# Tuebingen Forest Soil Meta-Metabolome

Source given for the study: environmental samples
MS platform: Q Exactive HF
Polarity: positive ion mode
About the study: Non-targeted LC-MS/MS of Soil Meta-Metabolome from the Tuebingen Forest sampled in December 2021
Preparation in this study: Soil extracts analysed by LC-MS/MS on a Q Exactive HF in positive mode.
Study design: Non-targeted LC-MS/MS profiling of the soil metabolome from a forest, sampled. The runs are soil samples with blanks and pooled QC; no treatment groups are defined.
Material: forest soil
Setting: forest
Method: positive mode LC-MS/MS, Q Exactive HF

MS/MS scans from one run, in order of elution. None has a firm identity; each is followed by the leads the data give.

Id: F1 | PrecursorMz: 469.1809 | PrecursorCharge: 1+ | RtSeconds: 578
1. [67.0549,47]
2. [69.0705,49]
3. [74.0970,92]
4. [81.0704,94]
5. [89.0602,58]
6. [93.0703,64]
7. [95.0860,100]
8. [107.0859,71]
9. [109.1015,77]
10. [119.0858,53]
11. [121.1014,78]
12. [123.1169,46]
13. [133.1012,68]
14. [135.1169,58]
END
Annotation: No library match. No confident formula. Small ions: 123.1169 C9H15+, 119.0858 C9H11+, 109.1015 C8H13+, 107.0859 C8H11+, 95.0860 C7H11+, 93.0703 C7H9+, 89.0602 C4H9O2+. Commonly read as 89.0602 (polyethylene glycol unit), though other structures fit.

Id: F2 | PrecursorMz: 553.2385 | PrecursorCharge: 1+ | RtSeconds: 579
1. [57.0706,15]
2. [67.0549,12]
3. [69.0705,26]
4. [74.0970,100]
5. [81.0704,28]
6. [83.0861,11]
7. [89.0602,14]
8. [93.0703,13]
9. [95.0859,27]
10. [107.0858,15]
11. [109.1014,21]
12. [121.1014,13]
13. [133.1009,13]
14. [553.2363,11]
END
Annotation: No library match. No confident formula. Small ions: 109.1014 C8H13+, 107.0858 C8H11+, 95.0859 C7H11+, 93.0703 C7H9+, 89.0602 C4H9O2+.

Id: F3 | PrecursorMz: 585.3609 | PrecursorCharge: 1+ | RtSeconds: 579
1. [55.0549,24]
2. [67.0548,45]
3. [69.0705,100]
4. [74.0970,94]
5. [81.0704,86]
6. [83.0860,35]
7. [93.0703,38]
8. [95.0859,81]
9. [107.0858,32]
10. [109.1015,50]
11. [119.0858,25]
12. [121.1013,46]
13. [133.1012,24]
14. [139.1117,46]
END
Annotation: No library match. No confident formula. Small ions: 139.1117 C9H15O+, 119.0858 C9H11+, 109.1015 C8H13+, 107.0858 C8H11+, 95.0859 C7H11+, 93.0703 C7H9+, 83.0860 C6H11+, 81.0704 C6H9+.

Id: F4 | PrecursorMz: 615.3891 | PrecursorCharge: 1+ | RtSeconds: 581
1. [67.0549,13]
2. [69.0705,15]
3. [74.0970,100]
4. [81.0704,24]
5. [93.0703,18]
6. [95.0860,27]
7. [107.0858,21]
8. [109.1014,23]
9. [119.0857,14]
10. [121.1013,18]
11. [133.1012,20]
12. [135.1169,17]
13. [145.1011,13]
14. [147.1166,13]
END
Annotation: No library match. No confident formula. Small ions: 119.0857 C9H11+, 109.1014 C8H13+, 107.0858 C8H11+, 95.0860 C7H11+, 93.0703 C7H9+, 81.0704 C6H9+.

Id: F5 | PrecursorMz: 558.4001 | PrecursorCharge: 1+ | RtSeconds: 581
1. [57.0706,11] = C4H9+
2. [69.0705,7] = C5H9+
3. [74.0970,100]
4. [81.0704,12] = C6H9+
5. [93.0703,8] = C7H9+
6. [95.0859,13] = C7H11+
7. [105.0701,7] = C8H9+
8. [107.0859,10] = C8H11+
9. [109.1015,10] = C8H13+
10. [119.0858,8] = C9H11+
11. [121.1013,8]
12. [123.0805,6] = C8H11O+
13. [133.1013,10]
14. [161.0961,6] = C11H13O+
END
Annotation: Tentative composition C30H56NO8+. This spectrum alone may not be enough to confirm it. Confidence 0.58.

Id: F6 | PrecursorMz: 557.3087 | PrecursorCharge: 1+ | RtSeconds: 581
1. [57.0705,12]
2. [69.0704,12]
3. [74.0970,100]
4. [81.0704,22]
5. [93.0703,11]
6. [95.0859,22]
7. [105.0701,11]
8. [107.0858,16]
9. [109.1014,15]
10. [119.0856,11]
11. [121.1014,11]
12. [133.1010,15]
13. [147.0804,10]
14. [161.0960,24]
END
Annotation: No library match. No confident formula. Small ions: 161.0960 C11H13O+, 119.0856 C9H11+, 109.1014 C8H13+, 107.0858 C8H11+, 105.0701 C8H9+, 95.0859 C7H11+, 93.0703 C7H9+, 81.0704 C6H9+, 74.0970 C4H12N+.

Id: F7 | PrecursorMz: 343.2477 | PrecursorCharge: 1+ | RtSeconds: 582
1. [57.0342,49] = C3H5O+
2. [57.0705,66] = C4H9+
3. [67.0548,62] = C5H7+
4. [69.0705,100] = C5H9+
5. [81.0704,96] = C6H9+
6. [83.0860,100] = C6H11+
7. [95.0859,93] = C7H11+
8. [97.1015,55] = C7H13+
9. [107.0858,45] = C8H11+
10. [109.1014,64] = C8H13+
11. [121.1013,64]
12. [135.1168,62]
13. [149.1324,45] = C11H17+ (C8H18O5 lost)
14. [287.2216,46] = C16H31O4+ (C3H4O lost)
END
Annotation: Ion C19H35O5+, likely [M+H]+ of C19H34O5; structure open. Confidence 0.81.

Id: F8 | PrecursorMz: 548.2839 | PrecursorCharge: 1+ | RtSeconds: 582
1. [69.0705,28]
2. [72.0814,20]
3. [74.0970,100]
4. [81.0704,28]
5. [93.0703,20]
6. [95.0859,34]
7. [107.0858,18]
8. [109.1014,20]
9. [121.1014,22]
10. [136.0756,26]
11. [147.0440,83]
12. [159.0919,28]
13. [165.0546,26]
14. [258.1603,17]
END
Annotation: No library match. No confident formula. Small ions: 159.0919 C10H11N2+, 136.0756 C8H10NO+, 109.1014 C8H13+, 107.0858 C8H11+, 95.0859 C7H11+, 93.0703 C7H9+, 81.0704 C6H9+, 74.0970 C4H12N+. Commonly read as 159.0919 (tryptophan immonium), 136.0756 (tyrosine immonium), though other structures fit.

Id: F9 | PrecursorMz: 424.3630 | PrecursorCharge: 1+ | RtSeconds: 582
1. [57.0706,34] = C4H9+
2. [69.0705,36] = C5H9+
3. [71.0861,28] = C5H11+
4. [74.0970,40]
5. [81.0704,44] = C6H9+
6. [89.0602,100]
7. [93.0702,40] = C7H9+
8. [95.0859,49] = C7H11+
9. [107.0858,43] = C8H11+
10. [109.1014,38] = C8H13+
11. [121.1013,36]
12. [133.0856,41]
13. [133.1009,34]
14. [135.1169,30]
END
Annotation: Tentative composition C22H50NO6+. Confidence 0.81.

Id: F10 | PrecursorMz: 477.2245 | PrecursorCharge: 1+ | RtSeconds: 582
1. [53.0235,4]
2. [69.0705,4] = C5H9+
3. [74.0970,25]
4. [81.0704,5] = C6H9+
5. [93.0704,4] = C7H9+
6. [95.0859,6] = C7H11+
7. [107.0859,5] = C8H11+
8. [109.1015,5] = C8H13+
9. [119.0858,4] = C9H11+
10. [121.1015,4]
11. [133.1012,7]
12. [147.1170,4]
13. [353.2097,7] = C21H30NaO3+ (C6H4O3 lost)
14. [477.2236,100] = C27H34NaO6+ precursor
END
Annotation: Tentative composition C27H34NaO6+. Another ion of the same compound would help confirm this. Confidence 0.75.

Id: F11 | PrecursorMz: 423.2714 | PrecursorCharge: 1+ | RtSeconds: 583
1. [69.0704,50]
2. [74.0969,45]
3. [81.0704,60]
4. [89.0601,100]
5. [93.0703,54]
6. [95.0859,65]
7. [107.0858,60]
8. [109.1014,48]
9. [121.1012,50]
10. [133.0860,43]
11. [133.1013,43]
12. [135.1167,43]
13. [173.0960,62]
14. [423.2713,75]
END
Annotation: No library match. No confident formula. Small ions: 109.1014 C8H13+, 107.0858 C8H11+, 95.0859 C7H11+, 93.0703 C7H9+, 89.0601 C4H9O2+, 81.0704 C6H9+, 74.0969 C4H12N+. Commonly read as 89.0601 (polyethylene glycol unit), though other structures fit.

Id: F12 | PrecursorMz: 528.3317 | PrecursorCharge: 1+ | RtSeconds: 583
1. [57.0705,10] = C4H9+
2. [74.0970,100] = C4H12N+
3. [75.1003,4]
4. [95.0858,2]
5. [107.0858,2]
6. [109.1013,2]
7. [119.0857,22] = C9H11+
8. [120.0891,2]
9. [147.0439,4]
END
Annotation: Tentative composition C31H46NO6+. Confidence 0.51.

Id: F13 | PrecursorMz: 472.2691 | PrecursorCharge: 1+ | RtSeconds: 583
1. [72.0814,41]
2. [74.0970,38]
3. [81.0704,20] = C6H9+
4. [86.0969,21]
5. [95.0859,23] = C7H11+
6. [107.0858,18] = C8H11+
7. [109.1015,18] = C8H13+
8. [119.0857,100] = C9H11+
9. [121.1013,15]
10. [133.1013,13]
11. [135.1168,15]
12. [136.0756,54]
13. [249.1594,20]
14. [277.1543,15]
END
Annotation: Tentative composition C27H38NO6+. Confidence 0.77.

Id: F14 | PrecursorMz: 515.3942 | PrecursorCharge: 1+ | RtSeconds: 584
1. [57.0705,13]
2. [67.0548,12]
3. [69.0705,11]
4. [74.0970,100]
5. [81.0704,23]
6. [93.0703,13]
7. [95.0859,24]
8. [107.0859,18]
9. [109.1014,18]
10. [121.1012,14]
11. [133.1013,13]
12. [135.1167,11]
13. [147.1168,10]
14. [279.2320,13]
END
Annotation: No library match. No confident formula. Small ions: 109.1014 C8H13+, 107.0859 C8H11+, 95.0859 C7H11+, 93.0703 C7H9+, 81.0704 C6H9+.

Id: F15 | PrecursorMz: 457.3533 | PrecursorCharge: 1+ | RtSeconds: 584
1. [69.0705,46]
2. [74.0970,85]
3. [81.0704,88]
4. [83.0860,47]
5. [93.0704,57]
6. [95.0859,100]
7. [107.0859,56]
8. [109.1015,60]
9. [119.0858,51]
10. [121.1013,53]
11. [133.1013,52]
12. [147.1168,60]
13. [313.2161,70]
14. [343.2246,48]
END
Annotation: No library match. No confident formula. Small ions: 119.0858 C9H11+, 109.1015 C8H13+, 107.0859 C8H11+, 95.0859 C7H11+, 93.0704 C7H9+, 83.0860 C6H11+, 81.0704 C6H9+.

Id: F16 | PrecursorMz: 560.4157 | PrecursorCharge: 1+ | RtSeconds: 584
1. [67.0548,30] = C5H7+
2. [74.0970,48]
3. [81.0704,40] = C6H9+
4. [83.0860,28] = C6H11+
5. [95.0859,40] = C7H11+
6. [97.1016,56] = C7H13+
7. [107.0858,27] = C8H11+
8. [109.1014,32] = C8H13+
9. [125.0962,68] = C8H13O+
10. [189.1119,52] = C9H17O4+
11. [261.2208,28] = C18H29O+
12. [279.2315,100] = C18H31O2+
13. [297.2424,40] = C18H33O3+
14. [431.3155,29] = C27H43O4+ (C3H15NO4 lost)
END
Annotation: Tentative composition C30H58NO8+. This spectrum alone may not be enough to confirm it. Confidence 0.72.

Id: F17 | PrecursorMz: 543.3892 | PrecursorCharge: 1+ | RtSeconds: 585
1. [67.0548,31] = C5H7+
2. [74.0970,44]
3. [81.0704,47] = C6H9+
4. [83.0860,30] = C6H11+
5. [95.0859,42] = C7H11+
6. [97.1015,59] = C7H13+
7. [107.0858,31] = C8H11+
8. [109.1014,31] = C8H13+
9. [125.0961,69] = C8H13O+
10. [189.1119,49] = C9H17O4+
11. [261.2211,29] = C18H29O+
12. [279.2315,100] = C18H31O2+
13. [297.2421,25] = C18H33O3+
14. [431.3154,24] = C27H43O4+ (C3H12O4 lost)
END
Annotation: Tentative composition C30H55O8+. Confidence 0.65.

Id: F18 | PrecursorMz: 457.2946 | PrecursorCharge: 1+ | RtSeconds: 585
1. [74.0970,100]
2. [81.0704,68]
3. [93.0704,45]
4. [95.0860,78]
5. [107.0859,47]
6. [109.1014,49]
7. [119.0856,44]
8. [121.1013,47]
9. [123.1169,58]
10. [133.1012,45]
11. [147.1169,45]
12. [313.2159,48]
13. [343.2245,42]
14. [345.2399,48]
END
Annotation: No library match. No confident formula. Small ions: 123.1169 C9H15+, 119.0856 C9H11+, 109.1014 C8H13+, 107.0859 C8H11+, 95.0860 C7H11+, 93.0704 C7H9+, 81.0704 C6H9+.

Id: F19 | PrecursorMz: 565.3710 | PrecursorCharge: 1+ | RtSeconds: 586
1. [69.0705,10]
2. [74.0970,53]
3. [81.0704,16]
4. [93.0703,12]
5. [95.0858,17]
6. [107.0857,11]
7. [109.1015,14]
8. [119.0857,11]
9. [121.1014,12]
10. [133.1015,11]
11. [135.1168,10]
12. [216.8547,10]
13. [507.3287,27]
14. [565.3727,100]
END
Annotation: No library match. No confident formula. Small ions: 119.0857 C9H11+, 109.1015 C8H13+, 107.0857 C8H11+, 95.0858 C7H11+, 93.0703 C7H9+, 81.0704 C6H9+.

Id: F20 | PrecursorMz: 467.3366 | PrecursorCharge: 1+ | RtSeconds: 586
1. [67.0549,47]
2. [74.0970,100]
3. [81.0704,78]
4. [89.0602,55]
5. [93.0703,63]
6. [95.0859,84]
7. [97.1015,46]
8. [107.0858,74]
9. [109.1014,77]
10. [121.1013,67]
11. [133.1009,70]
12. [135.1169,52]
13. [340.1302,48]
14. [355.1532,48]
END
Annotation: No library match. No confident formula. Small ions: 109.1014 C8H13+, 107.0858 C8H11+, 97.1015 C7H13+, 95.0859 C7H11+, 93.0703 C7H9+, 89.0602 C4H9O2+. Commonly read as 89.0602 (polyethylene glycol unit), though other structures fit.

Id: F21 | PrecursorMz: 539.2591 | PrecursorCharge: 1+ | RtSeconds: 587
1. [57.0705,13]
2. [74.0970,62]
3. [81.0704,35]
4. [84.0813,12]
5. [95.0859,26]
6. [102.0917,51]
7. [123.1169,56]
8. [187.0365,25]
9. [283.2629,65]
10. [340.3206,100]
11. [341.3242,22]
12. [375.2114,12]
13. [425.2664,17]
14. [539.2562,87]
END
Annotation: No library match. No confident formula. Small ions: 123.1169 C9H15+, 102.0917 C5H12NO+, 95.0859 C7H11+, 84.0813 C5H10N+, 81.0704 C6H9+.

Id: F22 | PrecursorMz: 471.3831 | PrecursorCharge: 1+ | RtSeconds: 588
1. [67.0548,43] = C5H7+
2. [69.0705,45] = C5H9+
3. [74.0970,100]
4. [81.0704,82] = C6H9+
5. [83.0861,37] = C6H11+
6. [93.0702,50] = C7H9+
7. [95.0859,95] = C7H11+
8. [107.0858,53] = C8H11+
9. [109.1015,66] = C8H13+
10. [119.0857,38] = C9H11+
11. [121.1013,55]
12. [123.1168,37] = C9H15+
13. [133.1011,44]
14. [135.1168,53]
END
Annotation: Ion formula C31H51O3+; adduct and structure open. Likely class: Prenol lipids. Confidence 1.00.

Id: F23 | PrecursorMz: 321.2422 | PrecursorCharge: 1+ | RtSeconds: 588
1. [69.0705,9] = C5H9+
2. [81.0704,15] = C6H9+
3. [93.0703,8] = C7H9+
4. [95.0859,26] = C7H11+
5. [107.0858,12] = C8H11+
6. [109.1015,18] = C8H13+
7. [119.0857,9] = C9H11+
8. [121.1014,15]
9. [123.1169,9] = C9H15+ (C11H18O3 lost)
10. [135.1168,15]
11. [149.1323,10] = C11H17+ (C9H16O3 lost)
12. [191.1793,100] = C14H23+ (C6H10O3 lost)
13. [192.1828,13]
14. [291.1013,8]
END
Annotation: Ion C20H33O3+, likely [M+H]+ of C20H32O3; structure open. Confidence 0.79.

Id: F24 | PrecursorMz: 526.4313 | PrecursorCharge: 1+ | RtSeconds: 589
1. [57.0706,3]
2. [74.0970,11]
3. [87.0445,3]
4. [89.0601,100]
5. [90.0634,5]
6. [95.0859,2]
7. [133.0859,52]
8. [134.0892,4]
9. [177.1120,11]
10. [327.2009,6] = C14H31O8+ (C13H29N lost)
END
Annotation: Tentative composition C27H60NO8+. Likely class: Organooxygen compounds. Confidence 0.62.
Chance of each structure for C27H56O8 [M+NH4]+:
  CCCCCCCCCCCCCOCCOCCOCCOCCOCCOCCOCCO, p=24%
  CC(C)CCCCCCCCCCOCCOCCOCCOCCOCCOCCOCCO, p=3%
  CCCCCCCCCCCC(C)OCCOCCOCCOCCOCCOCCOCCO (in silico), p=3%
  other, p=70%

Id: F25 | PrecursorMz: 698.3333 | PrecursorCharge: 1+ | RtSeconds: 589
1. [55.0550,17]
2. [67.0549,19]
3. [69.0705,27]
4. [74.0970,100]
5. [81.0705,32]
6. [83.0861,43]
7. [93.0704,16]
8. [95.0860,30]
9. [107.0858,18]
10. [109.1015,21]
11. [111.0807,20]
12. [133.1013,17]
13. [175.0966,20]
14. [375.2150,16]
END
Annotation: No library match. No confident formula. Small ions: 111.0807 C7H11O+, 109.1015 C8H13+, 107.0858 C8H11+, 95.0860 C7H11+, 93.0704 C7H9+.

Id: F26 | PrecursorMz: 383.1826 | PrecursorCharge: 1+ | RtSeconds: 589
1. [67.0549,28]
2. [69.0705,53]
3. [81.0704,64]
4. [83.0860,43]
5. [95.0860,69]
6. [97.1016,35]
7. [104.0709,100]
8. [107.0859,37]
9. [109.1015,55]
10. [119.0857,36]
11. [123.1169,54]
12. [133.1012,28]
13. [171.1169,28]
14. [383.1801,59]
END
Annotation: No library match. No confident formula. Small ions: 123.1169 C9H15+, 119.0857 C9H11+, 109.1015 C8H13+, 107.0859 C8H11+, 104.0709 C4H10NO2+, 97.1016 C7H13+, 95.0860 C7H11+, 83.0860 C6H11+, 81.0704 C6H9+.

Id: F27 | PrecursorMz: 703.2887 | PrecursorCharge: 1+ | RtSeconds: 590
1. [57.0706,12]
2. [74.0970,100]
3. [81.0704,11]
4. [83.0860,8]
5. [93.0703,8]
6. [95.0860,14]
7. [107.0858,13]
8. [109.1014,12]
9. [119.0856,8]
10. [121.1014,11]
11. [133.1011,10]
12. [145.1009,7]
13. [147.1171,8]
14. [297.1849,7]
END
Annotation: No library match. No confident formula. Small ions: 119.0856 C9H11+, 109.1014 C8H13+, 107.0858 C8H11+, 95.0860 C7H11+, 93.0703 C7H9+, 83.0860 C6H11+, 81.0704 C6H9+.

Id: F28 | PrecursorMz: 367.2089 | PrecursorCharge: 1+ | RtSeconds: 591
1. [55.0549,52] = C4H7+
2. [67.0548,70] = C5H7+
3. [69.0705,69] = C5H9+
4. [79.0548,41] = C6H7+
5. [81.0704,100] = C6H9+
6. [83.0861,53] = C6H11+
7. [93.0703,67] = C7H9+
8. [95.0859,84] = C7H11+
9. [107.0858,51] = C8H11+
10. [109.1015,45] = C8H13+
11. [121.1013,83]
12. [125.0962,30] = C8H13O+
13. [133.1012,36]
14. [135.1168,62]
END
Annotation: Ion C18H32NaO6+, likely [M+Na]+ of C18H32O6; structure open. Confidence 0.85.

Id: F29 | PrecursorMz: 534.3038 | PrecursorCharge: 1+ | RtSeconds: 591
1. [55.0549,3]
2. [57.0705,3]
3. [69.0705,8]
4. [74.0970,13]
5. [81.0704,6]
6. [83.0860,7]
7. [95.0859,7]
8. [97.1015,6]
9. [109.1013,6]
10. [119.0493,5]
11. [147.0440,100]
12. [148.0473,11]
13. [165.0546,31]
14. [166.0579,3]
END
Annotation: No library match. Ranked ion formulas (unconfirmed): C22H49NO11P+ (69% of fragment height); C27H45NNaO8+ (69% of fragment height). Small ions: 109.1013 C8H13+, 97.1015 C7H13+, 95.0859 C7H11+, 83.0860 C6H11+, 81.0704 C6H9+.
